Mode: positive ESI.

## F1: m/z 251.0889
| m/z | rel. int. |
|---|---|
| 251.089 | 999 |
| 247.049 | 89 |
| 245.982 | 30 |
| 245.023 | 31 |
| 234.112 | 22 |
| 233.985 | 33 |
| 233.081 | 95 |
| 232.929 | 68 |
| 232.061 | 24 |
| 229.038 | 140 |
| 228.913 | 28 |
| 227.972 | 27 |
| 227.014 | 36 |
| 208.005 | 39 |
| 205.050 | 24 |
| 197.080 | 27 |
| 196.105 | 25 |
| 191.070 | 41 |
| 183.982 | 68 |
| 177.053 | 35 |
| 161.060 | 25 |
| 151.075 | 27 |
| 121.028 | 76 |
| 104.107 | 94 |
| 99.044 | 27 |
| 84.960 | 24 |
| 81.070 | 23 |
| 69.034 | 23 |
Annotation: Composition C11H16NaO5+; not identified further. This ion alone may not settle the call. Elutes at 80 s.

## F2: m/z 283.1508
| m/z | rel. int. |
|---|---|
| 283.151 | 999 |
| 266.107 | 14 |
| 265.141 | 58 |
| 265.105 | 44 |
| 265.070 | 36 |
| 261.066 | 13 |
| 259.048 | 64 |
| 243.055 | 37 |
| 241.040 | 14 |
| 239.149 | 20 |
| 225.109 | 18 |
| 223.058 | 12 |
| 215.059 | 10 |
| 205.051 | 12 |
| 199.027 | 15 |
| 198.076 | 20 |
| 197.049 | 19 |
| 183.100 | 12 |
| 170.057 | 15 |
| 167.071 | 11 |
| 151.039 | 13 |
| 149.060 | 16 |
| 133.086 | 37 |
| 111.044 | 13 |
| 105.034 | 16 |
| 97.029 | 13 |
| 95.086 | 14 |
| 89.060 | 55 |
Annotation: Precursor loses H2O to 265.141. By mass alone: 95.086 C7H11+, 89.060 C4H9O2+. Commonly read as 89.060 (polyethylene glycol unit), though other structures fit. Elutes at 90 s.

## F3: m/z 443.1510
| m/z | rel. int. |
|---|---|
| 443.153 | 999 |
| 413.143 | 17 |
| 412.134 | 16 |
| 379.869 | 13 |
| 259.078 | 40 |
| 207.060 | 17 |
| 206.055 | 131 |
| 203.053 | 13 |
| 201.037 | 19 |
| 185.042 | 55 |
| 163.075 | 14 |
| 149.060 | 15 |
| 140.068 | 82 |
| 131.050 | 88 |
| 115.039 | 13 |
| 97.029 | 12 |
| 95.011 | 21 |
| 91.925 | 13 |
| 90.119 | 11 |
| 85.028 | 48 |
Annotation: C18H28NaO11+; most likely C18H28O11 as [M+Na]+. No structure assigned. This scan alone may not settle the call. Estimated probability 0.80. Elutes at 87 s.
Fragment ions: m/z 85.028 C4H5O2+; m/z 95.011 C3H4NaO2+; m/z 97.029 C5H5O2+; m/z 115.039 C5H7O3+; m/z 131.050 C9H7O+; m/z 149.060 C9H9O2+; m/z 163.075 C10H11O2+; m/z 185.042 C6H10NaO5+; m/z 201.037 C6H10NaO6+; m/z 203.053 C6H12NaO6+; m/z 206.055 C9H11NaO4+•; m/z 259.078 C9H16NaO7+ loss of C9H12O4; m/z 412.134 C17H25NaO10+•; m/z 413.143 C17H26NaO10+ loss of CH2O; m/z 443.153 C18H28NaO11+ (precursor)

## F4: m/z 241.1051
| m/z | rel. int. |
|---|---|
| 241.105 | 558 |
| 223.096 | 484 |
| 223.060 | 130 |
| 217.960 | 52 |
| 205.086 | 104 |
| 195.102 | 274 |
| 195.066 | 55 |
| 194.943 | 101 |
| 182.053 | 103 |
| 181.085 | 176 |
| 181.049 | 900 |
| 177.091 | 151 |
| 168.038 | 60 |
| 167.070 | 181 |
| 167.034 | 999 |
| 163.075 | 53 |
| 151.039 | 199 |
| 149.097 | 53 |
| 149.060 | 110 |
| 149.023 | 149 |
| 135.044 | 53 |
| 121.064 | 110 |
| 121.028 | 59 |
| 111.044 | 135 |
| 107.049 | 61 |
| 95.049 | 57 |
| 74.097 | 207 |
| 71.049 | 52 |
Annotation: Precursor loses C2H4O2 to 181.085. By mass alone: 74.097 C4H12N+, 71.049 C4H7O+. Elutes at 81 s.

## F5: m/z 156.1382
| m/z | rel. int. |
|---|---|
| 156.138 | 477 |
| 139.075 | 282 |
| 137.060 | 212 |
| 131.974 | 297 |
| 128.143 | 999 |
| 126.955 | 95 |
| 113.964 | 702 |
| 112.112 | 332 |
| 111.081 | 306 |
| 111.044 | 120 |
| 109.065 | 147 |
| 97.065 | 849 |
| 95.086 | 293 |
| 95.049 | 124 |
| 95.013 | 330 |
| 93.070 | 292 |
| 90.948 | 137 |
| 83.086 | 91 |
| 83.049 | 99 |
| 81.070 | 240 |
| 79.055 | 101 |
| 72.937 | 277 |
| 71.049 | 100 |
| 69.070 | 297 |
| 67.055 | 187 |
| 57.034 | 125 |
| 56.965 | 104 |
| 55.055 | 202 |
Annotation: C9H18NO+; most likely C9H17NO as [M+H]+. No structure assigned. Estimated probability 0.80. Elutes at 83 s.
Fragment ions: m/z 55.055 C4H7+ loss of C5H11NO; m/z 57.034 C3H5O+ loss of C6H13N; m/z 67.055 C5H7+ loss of C4H11NO; m/z 69.070 C5H9+ loss of C4H9NO; m/z 71.049 C4H7O+ loss of C5H11N; m/z 79.055 C6H7+ loss of C3H11NO; m/z 81.070 C6H9+ loss of C3H9NO; m/z 83.049 C5H7O+ loss of C4H11N; m/z 83.086 C6H11+ loss of C3H7NO; m/z 93.070 C7H9+ loss of C2H9NO; m/z 95.086 C7H11+ loss of C2H7NO; m/z 97.065 C6H9O+ loss of C3H9N; m/z 111.081 C7H11O+ loss of C2H7N; m/z 112.112 C7H14N+ loss of C2H4O; m/z 128.143 C8H18N+ loss of CO; m/z 156.138 C9H18NO+ (precursor)

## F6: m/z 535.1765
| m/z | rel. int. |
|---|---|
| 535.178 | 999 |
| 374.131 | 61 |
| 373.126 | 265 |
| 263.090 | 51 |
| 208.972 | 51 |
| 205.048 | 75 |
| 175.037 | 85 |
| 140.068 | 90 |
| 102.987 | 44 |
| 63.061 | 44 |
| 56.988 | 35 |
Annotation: Best ion formula, uncertain: C24H32NaO12+. This scan alone may not settle the call. Estimated probability 0.70. Elutes at 89 s.
Fragment ions: m/z 175.037 C8H8NaO3+; m/z 205.048 C9H10NaO4+; m/z 373.126 C18H22NaO7+ loss of C6H10O5; m/z 535.178 C24H32NaO12+ (precursor)

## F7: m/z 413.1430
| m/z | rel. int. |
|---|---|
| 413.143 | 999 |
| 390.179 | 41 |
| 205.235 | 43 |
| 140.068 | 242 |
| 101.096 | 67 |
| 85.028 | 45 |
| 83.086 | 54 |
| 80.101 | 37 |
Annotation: Best ion formula, uncertain: C18H22N4NaO6+. Estimated probability 0.50. Elutes at 79 s.
Fragment ions: m/z 83.086 C6H11+; m/z 85.028 C4H5O2+; m/z 101.096 C6H13O+; m/z 140.068 C5H11NNaO2+; m/z 413.143 C18H22N4NaO6+ (precursor)

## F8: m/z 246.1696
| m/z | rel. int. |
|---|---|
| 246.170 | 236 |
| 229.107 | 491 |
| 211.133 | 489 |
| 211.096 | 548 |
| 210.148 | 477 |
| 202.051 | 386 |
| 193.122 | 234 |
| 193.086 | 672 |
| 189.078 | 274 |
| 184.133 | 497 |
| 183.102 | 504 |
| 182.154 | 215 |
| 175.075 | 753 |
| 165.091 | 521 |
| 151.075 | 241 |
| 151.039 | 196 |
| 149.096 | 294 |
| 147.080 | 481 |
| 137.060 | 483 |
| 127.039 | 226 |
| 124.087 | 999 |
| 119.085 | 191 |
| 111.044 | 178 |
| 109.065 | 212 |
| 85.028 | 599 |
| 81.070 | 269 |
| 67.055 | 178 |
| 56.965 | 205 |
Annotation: Best ion formula, uncertain: C12H24NO4+. Estimated probability 0.83. Elutes at 89 s.
Fragment ions: m/z 67.055 C5H7+ loss of C7H17NO4; m/z 81.070 C6H9+ loss of C6H15NO4; m/z 85.028 C4H5O2+ loss of C8H19NO2; m/z 109.065 C7H9O+ loss of C5H15NO3; m/z 111.044 C6H7O2+ loss of C6H17NO2; m/z 119.085 C9H11+ loss of C3H13NO4; m/z 127.039 C6H7O3+ loss of C6H17NO; m/z 147.080 C10H11O+ loss of C2H13NO3; m/z 149.096 C10H13O+ loss of C2H11NO3; m/z 151.075 C9H11O2+ loss of C3H13NO2; m/z 165.091 C10H13O2+ loss of C2H11NO2; m/z 182.154 C11H20NO+ loss of CH2O2 + H2O; m/z 183.102 C10H15O3+ loss of C2H9NO; m/z 184.133 C10H18NO2+ loss of C2H6O2; m/z 193.122 C12H17O2+ loss of 2 H2O + NH3; m/z 210.148 C12H20NO2+ loss of 2 H2O; m/z 211.133 C12H19O3+ loss of H2O + NH3; m/z 246.170 C12H24NO4+ (precursor)

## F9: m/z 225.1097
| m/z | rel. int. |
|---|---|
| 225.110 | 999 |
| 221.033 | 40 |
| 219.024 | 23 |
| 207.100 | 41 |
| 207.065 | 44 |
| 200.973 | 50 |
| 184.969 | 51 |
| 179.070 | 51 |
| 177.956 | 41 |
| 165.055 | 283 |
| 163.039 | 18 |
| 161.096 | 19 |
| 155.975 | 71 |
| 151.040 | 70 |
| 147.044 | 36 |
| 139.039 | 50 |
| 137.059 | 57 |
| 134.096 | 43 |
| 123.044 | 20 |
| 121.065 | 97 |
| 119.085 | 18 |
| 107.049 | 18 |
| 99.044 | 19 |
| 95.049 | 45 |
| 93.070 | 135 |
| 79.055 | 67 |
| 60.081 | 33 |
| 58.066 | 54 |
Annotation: Best ion formula, uncertain: C10H18NaO4+. This scan alone may not settle the call. Elutes at 78 s.

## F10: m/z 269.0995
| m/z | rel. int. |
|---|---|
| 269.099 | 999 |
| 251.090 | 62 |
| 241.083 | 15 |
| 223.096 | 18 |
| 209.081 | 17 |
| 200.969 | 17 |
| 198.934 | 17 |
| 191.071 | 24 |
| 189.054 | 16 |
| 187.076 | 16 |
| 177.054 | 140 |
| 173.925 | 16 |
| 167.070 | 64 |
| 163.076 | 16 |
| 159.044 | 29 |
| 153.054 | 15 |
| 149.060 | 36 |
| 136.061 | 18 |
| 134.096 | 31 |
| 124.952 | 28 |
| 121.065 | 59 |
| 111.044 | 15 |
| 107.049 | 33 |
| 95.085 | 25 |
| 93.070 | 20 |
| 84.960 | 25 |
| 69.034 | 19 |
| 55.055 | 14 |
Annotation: Best ion formula, uncertain: C11H18NaO6+. Estimated probability 0.83. Elutes at 84 s.
Fragment ions: m/z 55.055 C4H7+; m/z 69.034 C4H5O+; m/z 93.070 C7H9+ loss of C4H9NaO6; m/z 95.085 C7H11+ loss of C4H7NaO6; m/z 107.049 C7H7O+ loss of C4H11NaO5; m/z 111.044 C6H7O2+ loss of C5H11NaO4; m/z 121.065 C8H9O+ loss of C3H9NaO5; m/z 149.060 C9H9O2+ loss of C2H9NaO4; m/z 153.054 C8H9O3+ loss of C3H9NaO3; m/z 159.044 C10H7O2+ loss of CH11NaO4; m/z 163.076 C10H11O2+ loss of CH7NaO4; m/z 167.070 C9H11O3+ loss of C2H7NaO3; m/z 177.054 C10H9O3+ loss of CH9NaO3; m/z 191.071 C11H11O3+ loss of H7NaO3; m/z 209.081 C11H13O4+ loss of H5NaO2; m/z 251.090 C11H16NaO5+ loss of H2O; m/z 269.099 C11H18NaO6+ (precursor)

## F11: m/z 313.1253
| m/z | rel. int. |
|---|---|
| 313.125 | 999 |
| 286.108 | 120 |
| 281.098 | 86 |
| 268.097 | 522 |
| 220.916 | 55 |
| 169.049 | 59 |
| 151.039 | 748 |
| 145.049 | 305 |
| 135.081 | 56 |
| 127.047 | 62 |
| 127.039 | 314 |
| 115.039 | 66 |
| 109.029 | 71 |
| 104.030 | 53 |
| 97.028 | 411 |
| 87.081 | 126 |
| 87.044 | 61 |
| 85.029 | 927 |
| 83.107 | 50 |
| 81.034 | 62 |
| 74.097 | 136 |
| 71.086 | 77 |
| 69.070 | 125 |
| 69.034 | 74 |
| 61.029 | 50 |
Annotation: By mass alone: 135.081 C9H11O+, 115.039 C5H7O3+, 109.029 C6H5O2+, 97.028 C5H5O2+, 87.081 C5H11O+, 87.044 C4H7O2+, 85.029 C4H5O2+, 81.034 C5H5O+, 74.097 C4H12N+, 71.086 C5H11+, 69.070 C5H9+, 69.034 C4H5O+, 61.029 C2H5O2+. Elutes at 87 s.

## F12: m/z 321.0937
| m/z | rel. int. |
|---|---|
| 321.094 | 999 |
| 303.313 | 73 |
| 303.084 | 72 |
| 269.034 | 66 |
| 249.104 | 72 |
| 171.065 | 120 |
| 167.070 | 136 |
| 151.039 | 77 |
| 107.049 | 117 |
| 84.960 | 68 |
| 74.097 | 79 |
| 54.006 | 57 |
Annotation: Best ion formula, uncertain: C14H18NaO7+. This ion alone may not settle the call. Estimated probability 0.68. Elutes at 85 s.
Fragment ions: m/z 107.049 C7H7O+; m/z 151.039 C8H7O3+ loss of C6H11NaO4; m/z 167.070 C9H11O3+ loss of C5H7NaO4; m/z 171.065 C8H11O4+ loss of C6H7NaO3; m/z 303.084 C14H16NaO6+ loss of H2O; m/z 321.094 C14H18NaO7+ (precursor)

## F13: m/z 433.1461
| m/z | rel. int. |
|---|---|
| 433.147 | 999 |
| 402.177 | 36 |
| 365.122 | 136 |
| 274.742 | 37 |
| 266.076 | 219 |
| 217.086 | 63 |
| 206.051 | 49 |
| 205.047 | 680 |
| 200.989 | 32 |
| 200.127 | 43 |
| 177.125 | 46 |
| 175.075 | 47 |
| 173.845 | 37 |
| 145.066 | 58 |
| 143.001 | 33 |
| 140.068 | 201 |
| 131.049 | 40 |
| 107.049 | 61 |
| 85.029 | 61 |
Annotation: Best ion formula, uncertain: C20H26NaO9+. Estimated probability 0.66. Elutes at 87 s.
Fragment ions: m/z 85.029 C4H5O2+; m/z 107.049 C7H7O+; m/z 131.049 C9H7O+; m/z 145.066 C10H9O+; m/z 175.075 C11H11O2+; m/z 177.125 C10H18NaO+; m/z 205.047 C9H10NaO4+; m/z 217.086 C13H13O3+; m/z 266.076 C11H15NaO6+•; m/z 433.147 C20H26NaO9+ (precursor)

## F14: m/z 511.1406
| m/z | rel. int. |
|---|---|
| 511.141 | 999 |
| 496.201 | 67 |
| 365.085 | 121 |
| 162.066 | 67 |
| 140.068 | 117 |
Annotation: Best ion formula, uncertain: C21H28NaO13+. This scan alone may not settle the call. Estimated probability 0.75. Elutes at 83 s.
Fragment ions: m/z 365.085 C15H18NaO9+ loss of C6H10O4; m/z 511.141 C21H28NaO13+ (precursor)

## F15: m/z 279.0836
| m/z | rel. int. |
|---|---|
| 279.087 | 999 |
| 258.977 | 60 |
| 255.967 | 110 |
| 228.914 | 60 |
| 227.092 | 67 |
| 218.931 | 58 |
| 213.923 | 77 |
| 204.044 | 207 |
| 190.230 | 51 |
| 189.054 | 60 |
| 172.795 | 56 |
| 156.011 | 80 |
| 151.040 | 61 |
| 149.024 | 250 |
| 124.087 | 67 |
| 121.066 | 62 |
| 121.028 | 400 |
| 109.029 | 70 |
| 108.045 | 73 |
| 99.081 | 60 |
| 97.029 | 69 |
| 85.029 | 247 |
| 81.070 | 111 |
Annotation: By mass alone: 109.029 C6H5O2+, 99.081 C6H11O+, 97.029 C5H5O2+, 85.029 C4H5O2+, 81.070 C6H9+. Elutes at 81 s.

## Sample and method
Organism: Mus musculus
MS platform: Q Exactive
Study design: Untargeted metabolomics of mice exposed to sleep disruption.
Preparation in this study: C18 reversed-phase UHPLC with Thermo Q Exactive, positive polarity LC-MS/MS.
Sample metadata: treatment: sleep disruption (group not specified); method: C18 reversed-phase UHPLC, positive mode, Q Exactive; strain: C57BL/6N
Data set: ONR MouseStudy
MassIVE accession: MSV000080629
